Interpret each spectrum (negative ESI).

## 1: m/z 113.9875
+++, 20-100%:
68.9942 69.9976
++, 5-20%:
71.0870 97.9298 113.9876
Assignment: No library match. No formula scored well. Mass differences fit CO2 to 69.9976. Elutes at 17.2 min. Energy setting: 21.5.

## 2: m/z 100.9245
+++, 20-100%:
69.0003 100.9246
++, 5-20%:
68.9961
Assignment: Likely inorganic or metal-containing ion. This scan alone may not settle the call. The spectrum may be mixed. Elutes at 17.2 min. Energy setting: 21.5.

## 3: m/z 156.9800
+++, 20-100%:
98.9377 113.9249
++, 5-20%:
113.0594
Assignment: Likely inorganic or metal-containing ion. Elutes at 17.2 min. Energy setting: 21.5.

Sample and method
Organism or sample type: Solanum lycopersicum
Mass spectrometer: Thermo Q Exactive Plus Orbitrap
Run details: treatment: hypoxia (48 h waterlogging); strain: Moneymaker; material: roots; method: C30 reversed phase, negative mode; extract: isopropanol/chloroform/methanol lipid extraction; chromatography: Reversed phase; Thermo Accucore C30 (150 x 2.1mm,2.6um)
Project: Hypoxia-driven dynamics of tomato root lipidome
